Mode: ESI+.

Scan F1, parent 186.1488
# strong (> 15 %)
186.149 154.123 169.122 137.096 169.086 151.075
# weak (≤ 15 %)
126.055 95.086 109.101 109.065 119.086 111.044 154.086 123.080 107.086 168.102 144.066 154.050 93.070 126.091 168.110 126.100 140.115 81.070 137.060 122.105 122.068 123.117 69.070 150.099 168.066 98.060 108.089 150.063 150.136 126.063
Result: Ion C10H20NO2+, likely [M+H]+ of C10H19NO2; structure open. It comes off at 544 s.
Annotated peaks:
- m/z 186.149 precursor
- m/z 169.122 C10H17O2+ (loss of NH3)
- m/z 154.123 C9H16NO+ (loss of CH4O)
- m/z 137.096 C9H13O+ (loss of CH7NO)
- m/z 123.080 C8H11O+ (loss of C2H9NO)
- m/z 119.086 C9H11+ (loss of CH9NO2)
- m/z 109.101 C8H13+ (loss of C2H7NO2)
- m/z 109.065 C7H9O+ (loss of C3H11NO)
- m/z 107.086 C8H11+ (loss of C2H9NO2)
- m/z 95.086 C7H11+ (loss of C3H9NO2)
Ranked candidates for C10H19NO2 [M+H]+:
- 0.21 methyl 2-[1-(aminomethyl)cyclohexyl]acetate, COC(=O)CC1(CN)CCCCC1
- 0.04 Atagabalin, CC1CC(CN)(CC(=O)O)CC1C
- 0.75 not listed

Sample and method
Listed for the study as a whole: Synechococcus, environmental samples
Instrument: Q Exactive HF
Preparation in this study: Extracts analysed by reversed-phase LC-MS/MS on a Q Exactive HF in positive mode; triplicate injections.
Method: positive mode LC-MS/MS, Q Exactive HF
Data set: DOM Interlab-LCMS 2021 - Lab24
Keywords: InterLab Study, DOM
